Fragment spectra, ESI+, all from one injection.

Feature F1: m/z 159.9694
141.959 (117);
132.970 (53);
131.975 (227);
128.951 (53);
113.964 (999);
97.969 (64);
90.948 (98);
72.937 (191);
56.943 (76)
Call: Likely inorganic or metal-containing ion. Eluted at 77 s.

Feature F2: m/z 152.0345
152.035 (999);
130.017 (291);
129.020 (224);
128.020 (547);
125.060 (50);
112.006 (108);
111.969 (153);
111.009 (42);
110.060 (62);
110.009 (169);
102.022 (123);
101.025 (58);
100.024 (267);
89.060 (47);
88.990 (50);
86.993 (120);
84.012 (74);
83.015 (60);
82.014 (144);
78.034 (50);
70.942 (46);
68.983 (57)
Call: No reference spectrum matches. Formula: undetermined. By mass alone: 89.060 C4H9O2+, 78.034 C5H4N+. Eluted at 78 s.

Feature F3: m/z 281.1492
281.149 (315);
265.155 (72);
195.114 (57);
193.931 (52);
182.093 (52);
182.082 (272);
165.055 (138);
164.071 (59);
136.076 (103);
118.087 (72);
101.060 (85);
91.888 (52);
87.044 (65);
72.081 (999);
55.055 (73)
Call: [M+H]+ of C14H20N2O4; probably Val-Tyr, CC(C)C(N)C(=O)NC(Cc1ccc(O)cc1)C(=O)O or a near isomer. Class: Carboxylic acids and derivatives. Eluted at 79 s.
Candidates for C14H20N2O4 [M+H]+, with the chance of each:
Val-Tyr, CC(C)C(N)C(=O)NC(Cc1ccc(O)cc1)C(=O)O 0.78
other 0.22
Fragment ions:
281.149 = C14H21N2O4+ precursor
195.114 = C10H15N2O2+ (C4H6O2 lost)
182.082 = C9H12NO3+ (C5H9NO lost)
165.055 = C9H9O3+
164.071 = C9H10NO2+
136.076 = C8H10NO+
118.087 = C5H12NO2+
101.060 = C5H9O2+
87.044 = C4H7O2+
72.081 = C4H10N+
55.055 = C4H7+

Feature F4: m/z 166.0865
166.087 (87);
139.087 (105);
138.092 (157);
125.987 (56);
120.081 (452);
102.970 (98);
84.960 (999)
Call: Ion formula C9H12NO2+; adduct and structure open. Some main peaks are unassigned, so the spectrum may be mixed. Eluted at 79 s.

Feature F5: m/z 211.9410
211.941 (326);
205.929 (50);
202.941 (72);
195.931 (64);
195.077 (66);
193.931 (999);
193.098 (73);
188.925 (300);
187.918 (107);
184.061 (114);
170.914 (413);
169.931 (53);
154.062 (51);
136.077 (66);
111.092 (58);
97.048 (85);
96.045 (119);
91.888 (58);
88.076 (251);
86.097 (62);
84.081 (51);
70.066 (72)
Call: Likely inorganic or metal-containing ion. A better scan would help confirm this. Eluted at 79 s.

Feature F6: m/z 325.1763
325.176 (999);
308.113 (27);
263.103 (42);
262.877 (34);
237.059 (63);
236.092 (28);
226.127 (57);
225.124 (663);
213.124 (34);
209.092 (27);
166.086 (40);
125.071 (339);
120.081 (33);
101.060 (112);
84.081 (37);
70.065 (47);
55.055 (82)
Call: Ion formula probably C16H25N2O5+. A better scan would help confirm this. Eluted at 80 s.
Fragment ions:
325.176 = C16H25N2O5+ precursor
263.103 = C13H15N2O4+ (C3H10O lost)
236.092 = C12H14NO4+ (C4H11NO lost)
225.124 = C11H17N2O3+
213.124 = C10H17N2O3+
209.092 = C10H13N2O3+
166.086 = C9H12NO2+
125.071 = C6H9N2O+
120.081 = C8H10N+
101.060 = C5H9O2+
84.081 = C5H10N+
70.065 = C4H8N+
55.055 = C4H7+

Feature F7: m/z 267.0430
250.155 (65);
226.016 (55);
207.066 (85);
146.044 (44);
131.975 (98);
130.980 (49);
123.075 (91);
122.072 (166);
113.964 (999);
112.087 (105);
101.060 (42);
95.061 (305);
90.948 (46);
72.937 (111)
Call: Probably not a sample metabolite as such: iron adduct ion, FeC10H15N2O3+. Eluted at 80 s.

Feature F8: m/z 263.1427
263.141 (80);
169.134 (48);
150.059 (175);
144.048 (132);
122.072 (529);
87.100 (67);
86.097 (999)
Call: [M+H]+ of C11H22N2O3S; probably Leu-met, CSCCC(NC(=O)C(N)CC(C)C)C(=O)O or a near isomer. Class: Carboxylic acids and derivatives. Eluted at 81 s.
Candidates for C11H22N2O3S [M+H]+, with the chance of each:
Leu-met, CSCCC(NC(=O)C(N)CC(C)C)C(=O)O 0.43
H-Ile-Met-OH, CCC(C)C(N)C(=O)NC(CCSC)C(=O)O 0.08
other 0.49
Fragment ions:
263.141 = C11H23N2O3S+ precursor
169.134 = C9H17N2O+ (C2H6O2S lost)
150.059 = C5H12NO2S+
144.048 = C6H10NOS+
86.097 = C5H12N+

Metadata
Organism or sample type: Homo sapiens
Mass spectrometer: Q Exactive
Study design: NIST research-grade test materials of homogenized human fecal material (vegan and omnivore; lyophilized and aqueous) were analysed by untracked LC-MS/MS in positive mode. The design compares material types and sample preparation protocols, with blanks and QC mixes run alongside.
Run details: extract: methanol-water (1:1); material: feces; method: Q Exactive, C18 reverse phase, positive mode; material form: aqueous; treatment: vegan diet
Project: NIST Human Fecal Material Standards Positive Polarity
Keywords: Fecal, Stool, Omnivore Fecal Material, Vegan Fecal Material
